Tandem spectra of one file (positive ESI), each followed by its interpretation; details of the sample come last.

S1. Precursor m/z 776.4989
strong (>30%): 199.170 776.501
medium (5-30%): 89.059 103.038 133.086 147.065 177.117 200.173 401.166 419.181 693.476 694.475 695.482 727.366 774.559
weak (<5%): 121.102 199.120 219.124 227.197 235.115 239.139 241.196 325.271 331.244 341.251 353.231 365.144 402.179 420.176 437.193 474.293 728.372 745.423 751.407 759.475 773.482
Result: Tentative composition C36H74NO16+. It comes off at 340 s.

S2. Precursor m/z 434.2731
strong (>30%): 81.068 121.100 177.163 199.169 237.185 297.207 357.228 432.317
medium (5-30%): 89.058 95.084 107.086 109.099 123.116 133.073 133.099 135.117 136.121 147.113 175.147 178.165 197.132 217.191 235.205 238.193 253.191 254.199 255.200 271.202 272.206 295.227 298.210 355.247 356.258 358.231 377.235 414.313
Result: Composition C21H40NO8+; not identified further. This scan alone may not settle the call. It comes off at 340 s.
Peak assignments: 355.247 = C20H35O5+ | 297.207 = C20H27NO+• | 237.185 = C15H25O2+ | 235.205 = C16H27O+ | 199.169 = C12H23O2+ | 197.132 = C15H17+ | 177.163 = C13H21+ | 175.147 = C13H19+ | 135.117 = C10H15+ | 123.116 = C9H15+ | 121.100 = C9H13+ | 107.086 = C8H11+ | 95.084 = C7H11+

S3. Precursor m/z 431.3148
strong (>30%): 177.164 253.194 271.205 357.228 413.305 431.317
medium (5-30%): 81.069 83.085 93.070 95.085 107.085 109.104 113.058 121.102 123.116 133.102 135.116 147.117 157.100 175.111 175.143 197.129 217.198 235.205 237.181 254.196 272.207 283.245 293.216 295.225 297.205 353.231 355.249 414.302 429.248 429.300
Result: Low-mass fragments fit 157.100 C12H13+, 135.116 C10H15+, 123.116 C9H15+, 107.085 C8H11+, 95.085 C7H11+, 93.070 C7H9+, 83.085 C6H11+, 81.069 C6H9+. Formula: undetermined. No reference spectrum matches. It comes off at 341 s.

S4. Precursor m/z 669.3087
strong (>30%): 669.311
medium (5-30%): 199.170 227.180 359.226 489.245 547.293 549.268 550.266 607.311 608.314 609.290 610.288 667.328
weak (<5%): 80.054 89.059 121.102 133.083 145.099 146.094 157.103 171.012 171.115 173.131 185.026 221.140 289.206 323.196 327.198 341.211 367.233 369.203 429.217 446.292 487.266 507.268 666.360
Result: Losses from the precursor: C6H12O6 to 489.245. Low-mass fragments fit 173.131 C13H17+, 171.115 C13H15+, 89.059 C4H9O2+. Formula: undetermined. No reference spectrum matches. It comes off at 344 s.

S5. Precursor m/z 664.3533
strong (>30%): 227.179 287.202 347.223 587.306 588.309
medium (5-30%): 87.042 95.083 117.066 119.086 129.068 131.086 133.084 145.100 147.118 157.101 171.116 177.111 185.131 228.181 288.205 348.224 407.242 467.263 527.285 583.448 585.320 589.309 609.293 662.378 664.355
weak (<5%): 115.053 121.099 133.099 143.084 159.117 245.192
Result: Tentative composition C31H54NO14+. Another ion of the same compound would help confirm this. It comes off at 345 s.
Peak assignments: 664.355 = C31H54NO14+ precursor | 588.309 = C29H48O12+• | 587.306 = C29H47O12+ | 527.285 = C30H41NO7+• | 467.263 = C25H39O8+ | 407.242 = C23H35O6+ | 347.223 = C24H29NO+• | 227.179 = C17H23+ | 185.131 = C14H17+ | 177.111 = C8H17O4+ | 171.116 = C13H15+ | 159.117 = C12H15+ | 157.101 = C12H13+ | 145.100 = C11H13+ | 131.086 = C10H11+ | 129.068 = C10H9+ | 119.086 = C9H11+ | 115.053 = C9H7+

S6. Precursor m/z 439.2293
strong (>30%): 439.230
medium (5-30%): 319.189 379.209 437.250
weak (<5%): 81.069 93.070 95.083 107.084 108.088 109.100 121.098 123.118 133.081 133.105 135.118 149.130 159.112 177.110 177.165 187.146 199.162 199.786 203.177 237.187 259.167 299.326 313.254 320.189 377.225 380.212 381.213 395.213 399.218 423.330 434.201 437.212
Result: Tentative composition C21H36NaO8+. This scan alone may not settle the call. It comes off at 345 s.
Peak assignments: 439.230 = C21H36NaO8+ precursor | 319.189 = C19H27O4+ | 109.100 = C8H13+ | 93.070 = C7H9+ | 81.069 = C6H9+

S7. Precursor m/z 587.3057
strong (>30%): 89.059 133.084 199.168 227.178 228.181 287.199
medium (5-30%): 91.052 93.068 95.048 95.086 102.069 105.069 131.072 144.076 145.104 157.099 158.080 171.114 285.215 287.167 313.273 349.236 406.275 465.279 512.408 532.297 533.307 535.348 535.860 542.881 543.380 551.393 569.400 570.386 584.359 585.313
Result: Tentative composition C29H47O12+. It comes off at 346 s.
Peak assignments: 349.236 = C21H33O4+ | 313.273 = C19H37O3+ | 287.199 = C19H27O2+ | 227.178 = C17H23+ | 199.168 = C12H23O2+ | 105.069 = C8H9+ | 95.086 = C7H11+ | 95.048 = C6H7O+ | 89.059 = C4H9O2+

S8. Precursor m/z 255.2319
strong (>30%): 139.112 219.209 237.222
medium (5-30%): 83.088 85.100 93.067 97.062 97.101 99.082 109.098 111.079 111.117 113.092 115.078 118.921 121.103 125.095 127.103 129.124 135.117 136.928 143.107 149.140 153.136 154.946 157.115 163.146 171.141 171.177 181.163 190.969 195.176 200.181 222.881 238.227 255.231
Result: Composition C16H31O2+; not identified further. It comes off at 347 s.

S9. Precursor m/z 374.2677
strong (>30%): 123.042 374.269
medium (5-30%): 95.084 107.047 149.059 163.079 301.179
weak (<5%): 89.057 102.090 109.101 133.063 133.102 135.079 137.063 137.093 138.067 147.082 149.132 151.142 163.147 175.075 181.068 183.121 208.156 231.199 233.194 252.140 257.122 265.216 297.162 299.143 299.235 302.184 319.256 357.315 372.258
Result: Tentative composition C23H36NO3+. It comes off at 348 s.

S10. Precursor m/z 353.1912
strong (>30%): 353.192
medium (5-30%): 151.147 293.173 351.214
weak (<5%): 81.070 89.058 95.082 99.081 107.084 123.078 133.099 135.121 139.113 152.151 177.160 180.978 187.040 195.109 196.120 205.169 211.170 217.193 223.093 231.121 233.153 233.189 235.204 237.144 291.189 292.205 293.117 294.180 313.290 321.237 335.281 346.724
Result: Tentative composition C17H30NaO6+. This scan alone may not settle the call. It comes off at 349 s.
Peak assignments: 353.192 = C17H30NaO6+ precursor | 294.180 = C17H26O4+• | 293.173 = C17H25O4+ | 237.144 = C12H22NaO3+ | 235.204 = C16H27O+ | 233.189 = C16H25O+ | 233.153 = C15H21O2+ | 231.121 = C11H19O5+ | 223.093 = C10H16NaO4+ | 151.147 = C11H19+ | 123.078 = C6H12NaO+ | 107.084 = C8H11+ | 99.081 = C6H11O+ | 81.070 = C6H9+

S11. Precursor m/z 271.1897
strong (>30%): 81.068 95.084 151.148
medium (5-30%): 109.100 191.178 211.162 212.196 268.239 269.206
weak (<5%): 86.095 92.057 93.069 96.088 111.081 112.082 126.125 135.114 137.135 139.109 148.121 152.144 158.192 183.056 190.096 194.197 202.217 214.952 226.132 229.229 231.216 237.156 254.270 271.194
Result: Tentative composition C15H27O4+. This scan alone may not settle the call. It comes off at 349 s.

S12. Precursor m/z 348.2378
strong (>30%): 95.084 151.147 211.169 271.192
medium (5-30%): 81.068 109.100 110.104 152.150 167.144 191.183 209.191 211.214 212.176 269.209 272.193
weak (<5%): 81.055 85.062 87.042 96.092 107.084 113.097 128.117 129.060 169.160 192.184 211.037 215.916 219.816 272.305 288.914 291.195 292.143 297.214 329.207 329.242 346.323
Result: Tentative composition C17H34NO6+. This scan alone may not settle the call. It comes off at 349 s.
Peak assignments: 269.209 = C16H29O3+ | 211.169 = C13H23O2+ | 151.147 = C11H19+ | 109.100 = C8H13+ | 95.084 = C7H11+

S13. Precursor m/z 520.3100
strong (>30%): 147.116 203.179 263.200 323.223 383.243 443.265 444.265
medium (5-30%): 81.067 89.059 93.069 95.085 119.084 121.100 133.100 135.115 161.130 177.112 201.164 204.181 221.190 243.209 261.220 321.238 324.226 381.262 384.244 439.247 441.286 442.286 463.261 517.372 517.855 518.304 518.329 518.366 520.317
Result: Composition C25H46NO10+; not identified further. This scan alone may not settle the call. It comes off at 350 s.
Peak assignments: 383.243 = C24H33NO3+• | 381.262 = C22H37O5+ | 323.223 = C22H29NO+• | 263.200 = C17H27O2+ | 261.220 = C18H29O+ | 243.209 = C18H27+ | 203.179 = C15H23+ | 147.116 = C11H15+ | 135.115 = C10H15+ | 133.100 = C10H13+ | 119.084 = C9H11+ | 95.085 = C7H11+ | 93.069 = C7H9+ | 89.059 = C4H9O2+

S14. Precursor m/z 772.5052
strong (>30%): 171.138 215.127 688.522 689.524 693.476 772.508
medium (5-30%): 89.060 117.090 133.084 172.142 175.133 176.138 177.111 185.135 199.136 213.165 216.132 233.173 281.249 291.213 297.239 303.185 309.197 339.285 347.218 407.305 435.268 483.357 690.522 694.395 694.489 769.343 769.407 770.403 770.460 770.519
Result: Low-mass fragments fit 117.090 C6H13O2+, 89.060 C4H9O2+. Formula: undetermined. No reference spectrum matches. It comes off at 350 s.

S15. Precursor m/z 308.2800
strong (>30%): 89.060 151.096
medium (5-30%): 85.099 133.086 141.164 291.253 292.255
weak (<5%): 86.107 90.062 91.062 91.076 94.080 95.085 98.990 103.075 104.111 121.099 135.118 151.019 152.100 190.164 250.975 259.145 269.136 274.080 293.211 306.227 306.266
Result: Tentatively 2-[2-(2-decoxyethoxy)ethoxy]ethanol, CCCCCCCCCCOCCOCCOCCO or a related isomer (C16H34O4, [M+NH4]+). Likely class: Organooxygen compounds. It comes off at 350 s.
Peak assignments: 151.096 = C6H15O4+ | 141.164 = C10H21+
Chance of each structure for C16H34O4 [M+NH4]+: 2-[2-(2-decoxyethoxy)ethoxy]ethanol, CCCCCCCCCCOCCOCCOCCO: 0.53 | 2-[2-[2-(8-methylnonoxy)ethoxy]ethoxy]ethanol, CC(C)CCCCCCCOCCOCCOCCO: 0.11 | none of these: 0.36

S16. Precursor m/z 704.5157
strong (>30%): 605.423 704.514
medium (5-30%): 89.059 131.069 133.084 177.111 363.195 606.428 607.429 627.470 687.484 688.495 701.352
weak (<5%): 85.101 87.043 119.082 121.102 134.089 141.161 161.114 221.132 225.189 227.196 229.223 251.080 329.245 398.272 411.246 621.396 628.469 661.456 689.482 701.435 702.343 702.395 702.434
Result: Tentative composition C34H74NO13+. It comes off at 351 s.
Peak assignments: 704.514 = C34H74NO13+ precursor | 687.484 = C34H71O13+ | 605.423 = C32H61O10+ | 177.111 = C8H17O4+ | 133.084 = C6H13O3+ | 131.069 = C6H11O3+ | 89.059 = C4H9O2+
Chance of each structure for C34H70O13 [M+NH4]+: CCCCCCCCCCOCCOCCOCCOCCOCCOCCOCCOCCOCCOCCOCCOCCO: 0.38 | none of these: 0.62

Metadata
Organism: Homo sapiens
Instrument: maXis impact HD
Study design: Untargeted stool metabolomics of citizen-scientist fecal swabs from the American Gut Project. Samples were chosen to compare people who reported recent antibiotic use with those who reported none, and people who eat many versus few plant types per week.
Extract: 90% ethanol-water
Method: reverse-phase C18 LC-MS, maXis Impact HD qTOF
Material: stool (fecal swab)
Title: American Gut Phase 1 - Metabolomics
